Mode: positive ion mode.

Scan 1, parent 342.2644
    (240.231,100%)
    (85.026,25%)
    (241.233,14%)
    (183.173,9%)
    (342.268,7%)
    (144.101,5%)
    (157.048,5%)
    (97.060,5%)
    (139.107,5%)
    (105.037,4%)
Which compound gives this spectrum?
Best ion formula, uncertain: C19H36NO4+. A better scan would help confirm this. Estimated probability 0.78. RT = 312 s

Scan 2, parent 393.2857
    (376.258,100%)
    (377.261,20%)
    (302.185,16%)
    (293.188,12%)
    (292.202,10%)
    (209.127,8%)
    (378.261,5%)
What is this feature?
Neutral losses: NH3 to 376.258. Assigned ions: 376.258 C21H34N3O3+, 209.127 C11H17N2O2+. Tentatively CC(C)(C)C(=O)Nc1cc(NC(=O)C(C)(C)C)cc(NC(=O)C(C)(C)C)c1 (C21H33N3O3, [M+NH4]+). Likely class: Benzene and substituted derivatives. Estimated probability 0.67. RT = 328 s.
Ranked candidates for C21H33N3O3 [M+NH4]+: CC(C)(C)C(=O)Nc1cc(NC(=O)C(C)(C)C)cc(NC(=O)C(C)(C)C)c1 67%; N-[3,5-bis(2-methylbutanoylamino)phenyl]-2-methylbutanamide, CCC(C)C(=O)Nc1cc(NC(=O)C(C)CC)cc(NC(=O)C(C)CC)c1 5%; something else 28%

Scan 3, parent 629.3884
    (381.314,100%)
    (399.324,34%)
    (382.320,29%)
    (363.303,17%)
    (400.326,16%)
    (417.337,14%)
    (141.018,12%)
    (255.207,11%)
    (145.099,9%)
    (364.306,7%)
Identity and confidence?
The ion is C33H57O11+. A better scan would help confirm this. Some main peaks are unassigned, so the spectrum may be mixed. RT = 295 s

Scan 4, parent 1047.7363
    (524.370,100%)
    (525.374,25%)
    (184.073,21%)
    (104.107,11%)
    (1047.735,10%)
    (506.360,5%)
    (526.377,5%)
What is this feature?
The ion is C52H109N2O14P2+. Some main peaks are unassigned, so the spectrum may be mixed. RT = 434 s

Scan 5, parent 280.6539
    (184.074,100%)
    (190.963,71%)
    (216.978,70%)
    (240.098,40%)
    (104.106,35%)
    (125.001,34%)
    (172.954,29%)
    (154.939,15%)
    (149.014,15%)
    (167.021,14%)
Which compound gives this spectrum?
No confident match or formula. RT = 397 s

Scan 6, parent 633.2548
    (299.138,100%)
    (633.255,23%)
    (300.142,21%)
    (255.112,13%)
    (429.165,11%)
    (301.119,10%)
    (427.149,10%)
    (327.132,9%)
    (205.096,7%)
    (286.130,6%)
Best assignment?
Best ion formula, uncertain: C33H37N4O9+. Estimated probability 0.66. RT = 314 s

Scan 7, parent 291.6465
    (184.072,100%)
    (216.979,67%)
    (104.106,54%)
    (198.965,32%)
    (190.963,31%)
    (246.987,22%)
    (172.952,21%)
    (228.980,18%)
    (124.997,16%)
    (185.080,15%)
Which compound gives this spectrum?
Not annotated. RT = 379 s

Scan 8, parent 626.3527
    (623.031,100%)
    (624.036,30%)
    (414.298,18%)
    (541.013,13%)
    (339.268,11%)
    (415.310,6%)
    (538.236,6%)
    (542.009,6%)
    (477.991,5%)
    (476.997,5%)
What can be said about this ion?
Fragments: 414.298 C26H40NO3+, 339.268 C24H35O+. Ion C32H52NO11+, likely [M+H]+ of C32H51NO11; structure open. Some main peaks are unassigned, so the spectrum may be mixed. RT = 292 s

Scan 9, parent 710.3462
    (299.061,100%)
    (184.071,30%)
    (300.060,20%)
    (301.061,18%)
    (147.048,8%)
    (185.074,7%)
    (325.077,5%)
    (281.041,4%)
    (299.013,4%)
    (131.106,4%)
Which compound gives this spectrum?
Likely siloxane background ion. Estimated probability 0.95. RT = 442 s

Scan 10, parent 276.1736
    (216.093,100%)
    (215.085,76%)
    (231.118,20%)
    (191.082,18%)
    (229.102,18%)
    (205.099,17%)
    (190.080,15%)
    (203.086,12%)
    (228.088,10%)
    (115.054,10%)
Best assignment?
The ion is C20H22N+. RT = 269 s

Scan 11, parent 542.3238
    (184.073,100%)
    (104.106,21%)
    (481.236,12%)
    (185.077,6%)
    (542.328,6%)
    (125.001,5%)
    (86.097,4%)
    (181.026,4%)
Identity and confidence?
Likely the lipid LPC 20:5 (C28H48NO7P, [M+H]+). Estimated probability 0.81. RT = 365 s

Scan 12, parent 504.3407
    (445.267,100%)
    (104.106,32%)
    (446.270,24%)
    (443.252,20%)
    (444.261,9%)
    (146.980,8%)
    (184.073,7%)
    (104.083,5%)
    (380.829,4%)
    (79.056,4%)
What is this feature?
Neutral losses: C3H9N to 445.267. A weak lead: LPC O-16:0, C24H52NO6P, [M+Na]+. Estimated probability 0.62. RT = 407 s

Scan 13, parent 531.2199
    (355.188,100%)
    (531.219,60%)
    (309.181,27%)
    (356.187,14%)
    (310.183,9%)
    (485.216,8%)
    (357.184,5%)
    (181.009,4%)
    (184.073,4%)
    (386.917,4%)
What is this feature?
Neutral losses: C6H8O6 to 355.188. Ion C26H36NaO10+, likely [M+Na]+ of C26H36O10; structure open. Estimated probability 0.89. RT = 325 s

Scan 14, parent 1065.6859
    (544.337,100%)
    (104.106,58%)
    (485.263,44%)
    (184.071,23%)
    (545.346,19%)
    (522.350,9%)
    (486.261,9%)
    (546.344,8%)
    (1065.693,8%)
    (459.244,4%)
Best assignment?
The ion is C52H104N2NaO14P2+. A better scan would help confirm this. Estimated probability 0.95. RT = 406 s

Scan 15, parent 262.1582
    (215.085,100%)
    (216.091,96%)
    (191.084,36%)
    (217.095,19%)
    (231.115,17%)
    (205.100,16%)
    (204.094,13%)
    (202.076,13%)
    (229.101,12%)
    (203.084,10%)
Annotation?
Neutral losses: CH5N to 231.115. Peaks explained: 231.115 C18H15+, 205.100 C16H13+, 203.084 C16H11+, 191.084 C15H11+. The ion is C19H20N+. Some main peaks are unassigned, so the spectrum may be mixed. RT = 265 s

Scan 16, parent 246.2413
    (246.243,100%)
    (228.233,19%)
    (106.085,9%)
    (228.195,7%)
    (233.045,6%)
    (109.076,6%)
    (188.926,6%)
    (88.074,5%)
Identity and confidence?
The ion is C14H32NO2+. A better scan would help confirm this. RT = 270 s

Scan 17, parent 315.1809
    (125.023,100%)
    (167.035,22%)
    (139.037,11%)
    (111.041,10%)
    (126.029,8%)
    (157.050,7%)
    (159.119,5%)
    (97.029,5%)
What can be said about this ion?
Fragments: 139.037 C7H7O3+, 125.023 C6H5O3+, 97.029 C5H5O2+. Best ion formula, uncertain: C16H27O6+. Estimated probability 0.59. RT = 352 s

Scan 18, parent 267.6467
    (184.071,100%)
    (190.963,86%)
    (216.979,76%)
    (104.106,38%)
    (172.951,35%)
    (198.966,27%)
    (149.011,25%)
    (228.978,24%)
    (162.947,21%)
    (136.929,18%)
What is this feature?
No confident match or formula. RT = 393 s

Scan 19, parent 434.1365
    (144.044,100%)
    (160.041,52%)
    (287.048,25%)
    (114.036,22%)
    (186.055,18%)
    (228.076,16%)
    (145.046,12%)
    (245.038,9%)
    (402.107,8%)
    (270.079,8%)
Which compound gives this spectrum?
Tentatively COC(=O)C(NC(=O)c1c(-c2ccccc2)noc1C)C1NC(C(=O)O)C(C)(C)S1 or a related isomer (C20H23N3O6S, [M+H]+). Likely class: Carboxylic acids and derivatives. Estimated probability 0.52. RT = 284 s.
Ranked candidates for C20H23N3O6S [M+H]+: COC(=O)C(NC(=O)c1c(-c2ccccc2)noc1C)C1NC(C(=O)O)C(C)(C)S1 27%; something else 73%

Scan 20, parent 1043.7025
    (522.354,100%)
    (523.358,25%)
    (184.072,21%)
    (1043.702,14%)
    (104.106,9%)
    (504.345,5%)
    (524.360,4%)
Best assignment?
The ion is C52H105N2O14P2+. Some main peaks are unassigned, so the spectrum may be mixed. RT = 403 s

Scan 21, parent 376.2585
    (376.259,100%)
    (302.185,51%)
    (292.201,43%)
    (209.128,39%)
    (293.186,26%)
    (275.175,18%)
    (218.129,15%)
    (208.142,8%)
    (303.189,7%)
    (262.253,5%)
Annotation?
[M+H]+ of C21H33N3O3, probably CC(C)(C)C(=O)Nc1cc(NC(=O)C(C)(C)C)cc(NC(=O)C(C)(C)C)c1. Likely class: Benzene and substituted derivatives. Estimated probability 0.70. RT = 329 s.
Ranked candidates for C21H33N3O3 [M+H]+: CC(C)(C)C(=O)Nc1cc(NC(=O)C(C)(C)C)cc(NC(=O)C(C)(C)C)c1 70%; something else 30%

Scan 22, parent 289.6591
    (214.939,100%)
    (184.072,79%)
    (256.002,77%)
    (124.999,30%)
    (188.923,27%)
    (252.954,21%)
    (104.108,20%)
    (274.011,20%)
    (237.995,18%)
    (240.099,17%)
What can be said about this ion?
Unknown. RT = 404 s

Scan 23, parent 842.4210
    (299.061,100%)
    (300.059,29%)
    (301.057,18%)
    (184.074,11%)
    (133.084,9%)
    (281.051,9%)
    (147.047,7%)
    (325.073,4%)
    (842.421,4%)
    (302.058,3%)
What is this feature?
Likely siloxane background ion. Estimated probability 0.95. RT = 439 s

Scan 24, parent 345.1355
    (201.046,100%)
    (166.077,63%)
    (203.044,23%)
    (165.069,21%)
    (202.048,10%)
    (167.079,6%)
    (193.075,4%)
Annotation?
Fragments: 201.046 C13H10Cl+, 165.069 C13H9+. [M+H]+ of C19H21ClN2O2, probably De(carboxymethoxy) cetirizine acetic acid, O=C(O)CN1CCN(C(c2ccccc2)c2ccc(Cl)cc2)CC1. Likely class: Benzene and substituted derivatives. Estimated probability 0.78. RT = 272 s.
Ranked candidates for C19H21ClN2O2 [M+H]+: De(carboxymethoxy) cetirizine acetic acid, O=C(O)CN1CCN(C(c2ccccc2)c2ccc(Cl)cc2)CC1 78%; something else 22%

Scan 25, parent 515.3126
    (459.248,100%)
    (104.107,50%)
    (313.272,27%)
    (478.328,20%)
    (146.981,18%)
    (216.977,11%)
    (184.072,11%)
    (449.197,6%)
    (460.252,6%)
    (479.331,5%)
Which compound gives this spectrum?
Neutral losses: C4H8 to 459.248. By mass alone: 104.107 C5H14NO+. Possible markers: 104.107 (choline). RT = 392 s

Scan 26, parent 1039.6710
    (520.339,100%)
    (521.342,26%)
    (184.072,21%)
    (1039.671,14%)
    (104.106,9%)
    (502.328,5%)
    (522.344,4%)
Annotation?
Best ion formula, uncertain: C52H101N2O14P2+. Some main peaks are unassigned, so the spectrum may be mixed. RT = 380 s

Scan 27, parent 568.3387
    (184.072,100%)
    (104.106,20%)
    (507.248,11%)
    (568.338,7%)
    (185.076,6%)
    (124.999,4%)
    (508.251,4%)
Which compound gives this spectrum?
Likely the lipid LPC 22:6 (C30H50NO7P, [M+H]+). Estimated probability 0.86. RT = 380 s

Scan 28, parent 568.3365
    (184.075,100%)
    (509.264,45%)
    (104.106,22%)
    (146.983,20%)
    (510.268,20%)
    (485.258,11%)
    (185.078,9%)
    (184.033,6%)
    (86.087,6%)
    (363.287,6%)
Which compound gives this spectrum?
Neutral losses: C3H9N to 509.264. Assigned ions: 509.264 C25H43NaO7P+, 104.106 C5H14NO+. Best ion formula, uncertain: C28H52NNaO7P+. Likely class: Glycerophospholipids. Estimated probability 0.74. RT = 402 s

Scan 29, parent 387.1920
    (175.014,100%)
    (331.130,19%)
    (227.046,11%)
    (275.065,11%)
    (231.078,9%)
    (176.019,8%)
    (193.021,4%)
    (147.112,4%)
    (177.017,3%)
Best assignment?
Neutral losses: C4H8 to 331.130. Best ion formula, uncertain: C19H32O6P+. Estimated probability 0.66. RT = 339 s.
Ranked candidates for C19H31O6P [M+H]+: CC(C)(C)c1ccc(OP2(=O)OCC(CO)(CO)CO2)c(C(C)(C)C)c1 (in silico) 18%; something else 82%

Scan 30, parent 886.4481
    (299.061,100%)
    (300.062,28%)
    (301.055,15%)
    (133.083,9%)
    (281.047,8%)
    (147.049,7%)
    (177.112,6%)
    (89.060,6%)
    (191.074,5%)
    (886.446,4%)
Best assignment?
Likely siloxane background ion. Estimated probability 0.95. RT = 439 s

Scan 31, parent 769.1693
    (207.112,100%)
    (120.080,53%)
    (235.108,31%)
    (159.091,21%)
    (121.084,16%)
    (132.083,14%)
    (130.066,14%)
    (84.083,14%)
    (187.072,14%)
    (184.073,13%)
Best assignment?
By mass alone: 120.080 C8H10N+. Possible markers: 120.080 (phenylalanine immonium). RT = 323 s

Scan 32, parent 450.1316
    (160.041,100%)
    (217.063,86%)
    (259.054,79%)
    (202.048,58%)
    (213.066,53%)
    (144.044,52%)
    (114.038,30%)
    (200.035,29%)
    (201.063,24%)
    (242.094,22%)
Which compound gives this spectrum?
Fragments: 213.066 C12H9N2O2+, 144.044 C9H6NO+. Ion C20H24N3O7S+, likely [M+H]+ of C20H23N3O7S; structure open. Likely class: Carboxylic acids and derivatives. Estimated probability 0.93. RT = 261 s.
Ranked candidates for C20H23N3O7S [M+H]+: COC(=O)C(NC(=O)c1c(-c2ccccc2)noc1CO)C1NC(C(=O)O)C(C)(C)S1 (in silico) 15%; something else 85%

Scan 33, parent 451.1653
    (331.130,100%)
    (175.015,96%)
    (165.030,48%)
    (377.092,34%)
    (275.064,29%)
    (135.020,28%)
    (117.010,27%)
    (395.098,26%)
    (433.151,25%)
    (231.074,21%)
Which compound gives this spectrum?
Best ion formula, uncertain: C19H33O8P2+. Estimated probability 0.61. RT = 308 s

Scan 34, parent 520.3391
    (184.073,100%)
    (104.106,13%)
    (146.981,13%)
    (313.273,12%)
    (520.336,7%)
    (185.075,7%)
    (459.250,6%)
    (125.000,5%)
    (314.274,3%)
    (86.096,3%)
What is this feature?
A weak lead: LPC 18:2, C26H50NO7P, [M+H]+. Estimated probability 0.54. RT = 387 s

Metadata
Sample origin: Homo sapiens
MS platform: maXis
This injection: material: plasma
Project: S aureus infection biomarkers
Keywords: GNPS, Metabolomics, plasma, human
Repository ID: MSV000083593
